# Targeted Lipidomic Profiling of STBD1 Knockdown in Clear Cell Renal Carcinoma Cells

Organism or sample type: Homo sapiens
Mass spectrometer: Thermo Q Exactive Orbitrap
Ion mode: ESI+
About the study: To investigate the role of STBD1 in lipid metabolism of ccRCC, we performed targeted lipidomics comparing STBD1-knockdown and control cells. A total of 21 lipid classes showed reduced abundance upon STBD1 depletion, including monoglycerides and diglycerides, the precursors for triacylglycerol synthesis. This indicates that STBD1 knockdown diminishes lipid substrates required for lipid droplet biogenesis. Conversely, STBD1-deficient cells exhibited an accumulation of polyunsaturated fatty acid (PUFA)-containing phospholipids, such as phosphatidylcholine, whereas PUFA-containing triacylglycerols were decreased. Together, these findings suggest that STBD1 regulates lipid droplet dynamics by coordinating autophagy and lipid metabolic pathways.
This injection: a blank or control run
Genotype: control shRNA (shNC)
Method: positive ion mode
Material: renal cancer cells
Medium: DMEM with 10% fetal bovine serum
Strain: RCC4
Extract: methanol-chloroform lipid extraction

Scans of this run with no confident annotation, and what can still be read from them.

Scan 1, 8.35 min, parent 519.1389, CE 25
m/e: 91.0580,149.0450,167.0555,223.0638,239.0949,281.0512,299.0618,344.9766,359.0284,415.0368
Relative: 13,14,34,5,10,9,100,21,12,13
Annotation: Likely siloxane background ion. Confidence 0.95.

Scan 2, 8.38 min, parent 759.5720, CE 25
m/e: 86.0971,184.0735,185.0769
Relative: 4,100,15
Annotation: [M+H]+ of PC 34:2, C42H80NO8P. What was isolated is the M+1 isotope of that ion. Confidence 0.92.

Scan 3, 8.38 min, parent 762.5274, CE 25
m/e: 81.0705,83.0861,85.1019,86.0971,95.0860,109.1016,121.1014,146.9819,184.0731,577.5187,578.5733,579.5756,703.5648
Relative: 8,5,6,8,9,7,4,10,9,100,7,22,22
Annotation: The ion is C40H77NO10P+.

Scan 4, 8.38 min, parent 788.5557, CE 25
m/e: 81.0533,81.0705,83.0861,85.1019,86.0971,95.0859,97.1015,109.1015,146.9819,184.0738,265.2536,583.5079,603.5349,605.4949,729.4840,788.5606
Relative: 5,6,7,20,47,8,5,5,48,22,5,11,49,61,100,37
annotation: -,C6H9+,C6H11+,C6H13+,C5H12N+,C7H11+,C7H13+,C8H13+,C2H5NaO4P+,-,C18H33O+,C37H68NaO3+,C37H72NaO4+ (C7H8NO3P lost),-,C41H71NaO7P+ (C3H9N lost),precursor
Annotation: Likely formula C44H80NO7P ([M+Na]+, ion C44H80NNaO7P+). Likely class: Glycerophospholipids. Confidence 0.86.

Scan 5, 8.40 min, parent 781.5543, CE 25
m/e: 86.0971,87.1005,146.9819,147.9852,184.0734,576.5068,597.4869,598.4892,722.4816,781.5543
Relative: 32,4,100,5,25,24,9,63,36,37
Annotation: Ion formula probably C44H79NO8P+. What was isolated is the M+1 isotope of that ion. Confidence 0.85.

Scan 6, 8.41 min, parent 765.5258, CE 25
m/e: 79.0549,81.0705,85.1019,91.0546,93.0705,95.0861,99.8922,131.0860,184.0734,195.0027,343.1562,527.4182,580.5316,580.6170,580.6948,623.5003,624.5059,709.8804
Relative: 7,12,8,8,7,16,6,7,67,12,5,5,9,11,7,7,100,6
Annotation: Ion formula probably C43H75NO8P+. Likely class: Glycerophospholipids. What was isolated is the M+1 isotope of that ion. Confidence 0.90.

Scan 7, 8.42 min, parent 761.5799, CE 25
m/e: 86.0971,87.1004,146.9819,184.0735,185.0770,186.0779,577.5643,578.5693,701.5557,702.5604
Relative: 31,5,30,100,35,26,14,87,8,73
annotation: C5H12N+,-,-,C5H15NO4P+,-,-,-,-,-,-
Annotation: Ion formula probably C41H82N2O8P+. This ion alone may not settle the call. Confidence 0.85. The spectrum may be mixed.

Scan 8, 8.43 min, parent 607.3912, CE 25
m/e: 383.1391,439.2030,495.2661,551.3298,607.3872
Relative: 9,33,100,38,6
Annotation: Likely formula C38H55O4P ([M+H]+, ion C38H56O4P+).

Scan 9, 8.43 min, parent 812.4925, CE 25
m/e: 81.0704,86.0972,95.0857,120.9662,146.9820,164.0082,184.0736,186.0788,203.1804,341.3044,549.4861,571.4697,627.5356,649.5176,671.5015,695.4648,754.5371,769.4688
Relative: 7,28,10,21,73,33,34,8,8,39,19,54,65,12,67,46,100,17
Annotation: By mass alone: 95.0857 C7H11+, 86.0972 C5H12N+, 81.0704 C6H9+. No confident formula. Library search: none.

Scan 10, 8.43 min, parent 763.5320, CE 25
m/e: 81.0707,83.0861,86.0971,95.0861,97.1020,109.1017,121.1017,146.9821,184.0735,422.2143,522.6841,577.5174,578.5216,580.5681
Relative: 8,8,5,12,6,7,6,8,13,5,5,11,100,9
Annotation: Probably PS 34:1, C40H76NO10P, as [M+H]+. What was isolated is the M+1 isotope of that ion. Confidence 0.84.

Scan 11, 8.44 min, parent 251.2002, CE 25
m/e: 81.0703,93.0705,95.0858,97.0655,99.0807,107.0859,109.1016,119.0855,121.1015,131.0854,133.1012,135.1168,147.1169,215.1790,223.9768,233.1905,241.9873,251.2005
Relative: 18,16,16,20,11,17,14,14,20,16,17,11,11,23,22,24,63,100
annotation: C6H9+ (C10H18O2 lost),C7H9+ (C9H18O2 lost),C7H11+ (C9H16O2 lost),C6H9O+ (C10H18O lost),C6H11O+ (C10H16O lost),C8H11+ (C8H16O2 lost),C8H13+ (C8H14O2 lost),C9H11+ (C7H16O2 lost),C9H13+ (C7H14O2 lost),C10H11+ (C6H16O2 lost),C10H13+ (C6H14O2 lost),C10H15+ (C6H12O2 lost),C11H15+ (C5H12O2 lost),-,-,C16H25O+ (H2O lost),-,precursor
Annotation: The ion is C16H27O2+. Confidence 0.91.

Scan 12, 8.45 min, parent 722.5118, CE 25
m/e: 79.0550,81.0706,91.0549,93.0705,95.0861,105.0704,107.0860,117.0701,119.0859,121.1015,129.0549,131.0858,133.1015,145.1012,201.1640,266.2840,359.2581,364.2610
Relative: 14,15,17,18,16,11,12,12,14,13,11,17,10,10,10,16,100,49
annotation: C6H7+,C6H9+,C7H7+,C7H9+,C7H11+,C8H9+,C8H11+,C9H9+,C9H11+,C9H13+,C6H9O3+,C10H11+,C10H13+,C11H13+,C15H21+,-,-,-
Annotation: The ion is C41H73NO7P+. Likely class: Glycerophospholipids. Confidence 1.00.

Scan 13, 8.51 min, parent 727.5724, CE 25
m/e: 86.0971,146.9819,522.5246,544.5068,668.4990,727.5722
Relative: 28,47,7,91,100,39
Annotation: The ion is C39H81N2NaO6P+.

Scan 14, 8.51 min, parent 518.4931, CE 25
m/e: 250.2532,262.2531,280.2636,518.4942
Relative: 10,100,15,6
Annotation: The ion is C34H64NO2+.

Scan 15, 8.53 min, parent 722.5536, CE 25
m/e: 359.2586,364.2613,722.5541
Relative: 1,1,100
annotation: C23H35O3+,-,precursor
Annotation: Probably HexCer 34:1;O2, C40H77NO8, as [M+Na]+. This ion alone may not settle the call. Confidence 0.77.

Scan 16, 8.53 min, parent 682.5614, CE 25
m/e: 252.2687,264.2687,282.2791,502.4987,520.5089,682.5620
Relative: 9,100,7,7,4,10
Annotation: The ion is C40H76NO7+.

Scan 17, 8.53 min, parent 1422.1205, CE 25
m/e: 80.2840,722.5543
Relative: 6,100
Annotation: The ion is C80H154N2NaO16+. This ion alone may not settle the call. Some main peaks are unassigned, so the spectrum may be mixed.

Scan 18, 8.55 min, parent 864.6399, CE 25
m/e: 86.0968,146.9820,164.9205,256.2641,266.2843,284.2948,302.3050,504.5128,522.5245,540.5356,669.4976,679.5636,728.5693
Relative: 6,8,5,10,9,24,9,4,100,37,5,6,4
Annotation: The ion is C46H90NO13+.

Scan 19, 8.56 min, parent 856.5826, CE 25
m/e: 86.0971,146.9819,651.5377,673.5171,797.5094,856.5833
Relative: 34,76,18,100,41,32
annotation: C5H12N+,C2H5NaO4P+,C43H71O4+,C36H75NaO7P+ (C12H9NO lost),-,precursor
Annotation: Tentatively the lipid PC 40:6 (C48H84NO8P, [M+Na]+). Confidence 0.60.

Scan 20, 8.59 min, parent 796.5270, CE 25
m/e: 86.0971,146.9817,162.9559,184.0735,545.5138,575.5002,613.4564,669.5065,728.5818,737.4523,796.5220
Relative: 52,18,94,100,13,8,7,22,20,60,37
annotation: C5H12N+,-,C2H5KO4P+,-,-,-,-,-,-,-,precursor
Annotation: Ion formula probably C42H80KNO8P+. Confidence 0.50.

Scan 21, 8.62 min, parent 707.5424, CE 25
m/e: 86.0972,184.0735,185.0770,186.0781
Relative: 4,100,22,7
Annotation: Probably PC 30:0, C38H76NO8P, as [M+H]+. What was isolated is the M+1 isotope of that ion. Confidence 0.89. The spectrum may be mixed.

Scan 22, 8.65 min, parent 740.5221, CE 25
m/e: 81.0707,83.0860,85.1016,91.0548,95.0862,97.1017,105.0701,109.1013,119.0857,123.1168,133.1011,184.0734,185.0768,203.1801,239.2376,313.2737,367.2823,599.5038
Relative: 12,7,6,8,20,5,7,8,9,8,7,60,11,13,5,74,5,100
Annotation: The ion is C41H75NO8P+.

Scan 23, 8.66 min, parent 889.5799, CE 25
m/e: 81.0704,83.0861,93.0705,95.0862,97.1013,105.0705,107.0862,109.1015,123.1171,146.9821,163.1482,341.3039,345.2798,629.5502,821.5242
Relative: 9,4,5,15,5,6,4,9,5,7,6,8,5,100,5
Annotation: The ion is C47H86O13P+.

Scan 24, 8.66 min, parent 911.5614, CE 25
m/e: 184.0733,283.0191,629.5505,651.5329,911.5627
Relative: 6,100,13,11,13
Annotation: The ion is C47H85NaO13P+.

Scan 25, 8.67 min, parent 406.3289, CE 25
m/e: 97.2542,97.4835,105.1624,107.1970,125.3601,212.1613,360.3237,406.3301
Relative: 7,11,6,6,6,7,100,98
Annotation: Ion formula probably C23H45NNaO3+. A better scan would help confirm this.
